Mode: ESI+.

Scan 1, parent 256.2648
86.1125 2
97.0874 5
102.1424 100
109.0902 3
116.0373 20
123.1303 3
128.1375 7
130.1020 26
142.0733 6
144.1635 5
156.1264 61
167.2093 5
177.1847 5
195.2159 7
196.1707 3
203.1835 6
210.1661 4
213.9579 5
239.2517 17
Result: Tentative composition C16H34NO+. This scan alone may not settle the call. Much of the strong signal is not assigned to this ion. Observed at 760 s.

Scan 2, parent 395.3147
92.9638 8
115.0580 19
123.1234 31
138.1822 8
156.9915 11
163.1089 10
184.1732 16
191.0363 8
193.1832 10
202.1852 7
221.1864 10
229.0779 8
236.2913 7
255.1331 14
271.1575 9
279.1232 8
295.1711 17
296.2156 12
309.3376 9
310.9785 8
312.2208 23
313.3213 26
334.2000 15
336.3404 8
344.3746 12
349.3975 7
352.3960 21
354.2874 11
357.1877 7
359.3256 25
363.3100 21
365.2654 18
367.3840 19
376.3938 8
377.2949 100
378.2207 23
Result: Tentative composition C22H44NaO4+. Another ion of the same compound would help confirm this. Much of the strong signal is not assigned to this ion. Observed at 761 s.

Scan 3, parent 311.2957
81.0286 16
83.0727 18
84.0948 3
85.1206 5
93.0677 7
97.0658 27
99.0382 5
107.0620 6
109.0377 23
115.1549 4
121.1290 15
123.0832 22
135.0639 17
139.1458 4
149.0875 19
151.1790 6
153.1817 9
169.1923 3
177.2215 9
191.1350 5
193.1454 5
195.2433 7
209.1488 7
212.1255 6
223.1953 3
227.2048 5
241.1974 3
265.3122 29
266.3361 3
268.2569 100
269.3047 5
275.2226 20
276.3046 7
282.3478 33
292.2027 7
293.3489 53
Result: Tentative composition C20H39O2+. Much of the strong signal is not assigned to this ion. Observed at 762 s.

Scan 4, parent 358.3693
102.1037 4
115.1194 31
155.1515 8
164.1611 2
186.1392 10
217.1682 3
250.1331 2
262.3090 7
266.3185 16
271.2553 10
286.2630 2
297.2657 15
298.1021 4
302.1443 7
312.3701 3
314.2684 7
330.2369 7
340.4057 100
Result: Tentative composition C22H48NO2+. Observed at 769 s.

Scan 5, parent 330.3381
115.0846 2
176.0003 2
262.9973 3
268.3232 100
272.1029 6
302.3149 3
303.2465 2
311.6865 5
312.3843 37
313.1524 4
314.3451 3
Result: Composition C20H44NO2+; not identified further. Observed at 776 s.

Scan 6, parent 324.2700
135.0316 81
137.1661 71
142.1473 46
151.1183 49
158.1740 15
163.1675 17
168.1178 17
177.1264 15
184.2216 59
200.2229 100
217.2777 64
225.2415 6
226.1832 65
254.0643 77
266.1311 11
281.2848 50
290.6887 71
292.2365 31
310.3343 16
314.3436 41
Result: Tentative composition C23H34N+. This scan alone may not settle the call. Much of the strong signal is not assigned to this ion. Observed at 777 s.

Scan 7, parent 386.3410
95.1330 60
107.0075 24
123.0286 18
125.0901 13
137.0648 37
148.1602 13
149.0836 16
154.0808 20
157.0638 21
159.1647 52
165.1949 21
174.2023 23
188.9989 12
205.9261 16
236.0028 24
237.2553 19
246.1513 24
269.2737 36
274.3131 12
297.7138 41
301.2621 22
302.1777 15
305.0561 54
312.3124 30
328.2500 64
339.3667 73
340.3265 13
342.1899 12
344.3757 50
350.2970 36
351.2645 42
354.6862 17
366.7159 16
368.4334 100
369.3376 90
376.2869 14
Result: Tentative composition C24H45NNaO+. Another ion of the same compound would help confirm this. Much of the strong signal is not assigned to this ion. Observed at 781 s.

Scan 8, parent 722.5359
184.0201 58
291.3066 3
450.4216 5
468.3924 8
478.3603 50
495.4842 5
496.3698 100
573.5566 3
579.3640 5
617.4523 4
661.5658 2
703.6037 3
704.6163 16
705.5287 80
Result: Tentative composition C38H77NO9P+. This scan alone may not settle the call. Observed at 789 s.

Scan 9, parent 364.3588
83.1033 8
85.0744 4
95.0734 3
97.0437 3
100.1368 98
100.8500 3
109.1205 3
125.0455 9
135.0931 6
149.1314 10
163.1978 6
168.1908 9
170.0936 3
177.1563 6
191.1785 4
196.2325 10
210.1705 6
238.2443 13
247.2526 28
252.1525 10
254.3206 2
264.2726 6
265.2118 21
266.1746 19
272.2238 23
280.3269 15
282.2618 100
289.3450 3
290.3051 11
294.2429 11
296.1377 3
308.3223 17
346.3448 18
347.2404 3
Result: Tentative composition C24H46NO+. This scan alone may not settle the call. Much of the strong signal is not assigned to this ion. Observed at 791 s.

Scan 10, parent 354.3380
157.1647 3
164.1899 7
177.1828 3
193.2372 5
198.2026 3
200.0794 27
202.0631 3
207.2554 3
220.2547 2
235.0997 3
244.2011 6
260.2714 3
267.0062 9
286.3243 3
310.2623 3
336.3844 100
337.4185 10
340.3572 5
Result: Tentative composition C22H44NO2+. Much of the strong signal is not assigned to this ion. Observed at 792 s.

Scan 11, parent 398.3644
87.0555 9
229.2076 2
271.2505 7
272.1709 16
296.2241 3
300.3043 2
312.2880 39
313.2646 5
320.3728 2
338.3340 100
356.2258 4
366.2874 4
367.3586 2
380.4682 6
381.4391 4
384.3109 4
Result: Composition C24H48NO3+; not identified further. This scan alone may not settle the call. Much of the strong signal is not assigned to this ion. Observed at 792 s.

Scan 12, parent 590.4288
121.0665 22
133.0866 100
147.0815 7 C10H11O+
149.0973 10 C10H13O+
163.1138 7
165.0920 37 C10H13O2+
167.8405 6
177.1143 28
209.1199 14 C15H15N+•
211.1367 7
247.2066 43 C17H27O+
273.2259 7
276.8634 6
282.1124 6
291.2333 80 C19H31O2+
335.2606 13
403.3359 6
423.9086 6
447.2648 12
Result: [M+NH4]+ of C31H56O9; a weak lead is CCCCCCCCCc1ccc(OCCOCCOCCOCCOCCOCCOCCOCCO)cc1 or something close to it. Confidence 0.52. Observed at 794 s.
Possible structures for C31H56O9 [M+NH4]+ (probability): CCCCCCCCCc1ccc(OCCOCCOCCOCCOCCOCCOCCOCCO)cc1 0.34 | CCC(C)CCC(CC)c1ccc(OCCOCCOCCOCCOCCOCCOCCOCCO)cc1 0.04 | CCCCCCC(C)(C)c1ccc(OCCOCCOCCOCCOCCOCCOCCOCCO)cc1 0.04 | CCCCC(CCCC)c1ccc(OCCOCCOCCOCCOCCOCCOCCOCCO)cc1 0.03 | not listed 0.55

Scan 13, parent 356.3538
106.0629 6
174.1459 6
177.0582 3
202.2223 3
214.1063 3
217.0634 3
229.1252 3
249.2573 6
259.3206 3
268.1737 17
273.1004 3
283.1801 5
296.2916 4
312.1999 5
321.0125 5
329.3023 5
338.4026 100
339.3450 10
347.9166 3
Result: Tentative composition C22H46NO2+. Much of the strong signal is not assigned to this ion. Observed at 798 s.

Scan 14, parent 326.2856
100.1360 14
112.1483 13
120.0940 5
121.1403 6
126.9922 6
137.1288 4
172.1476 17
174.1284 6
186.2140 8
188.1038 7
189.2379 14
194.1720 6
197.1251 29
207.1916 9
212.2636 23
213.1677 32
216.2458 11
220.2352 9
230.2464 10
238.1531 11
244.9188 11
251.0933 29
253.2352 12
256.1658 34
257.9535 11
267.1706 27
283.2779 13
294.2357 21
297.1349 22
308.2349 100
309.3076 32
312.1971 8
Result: Tentative composition C23H36N+. This scan alone may not settle the call. Much of the strong signal is not assigned to this ion. Observed at 799 s.

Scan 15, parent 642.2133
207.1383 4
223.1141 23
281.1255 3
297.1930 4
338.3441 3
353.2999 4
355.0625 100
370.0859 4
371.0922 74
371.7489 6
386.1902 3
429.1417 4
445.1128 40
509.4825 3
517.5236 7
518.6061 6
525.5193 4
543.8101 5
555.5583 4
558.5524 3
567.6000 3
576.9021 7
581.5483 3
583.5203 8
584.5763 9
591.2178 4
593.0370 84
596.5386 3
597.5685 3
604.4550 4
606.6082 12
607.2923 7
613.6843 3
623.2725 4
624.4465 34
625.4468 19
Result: Likely siloxane background ion. This scan alone may not settle the call. Confidence 0.93. Observed at 800 s.

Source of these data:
Organism: Homo sapiens
Acquired on: LTQ Orbitrap Velos
Time: 48 h
Material: cells
Strain: HEK293T
Title: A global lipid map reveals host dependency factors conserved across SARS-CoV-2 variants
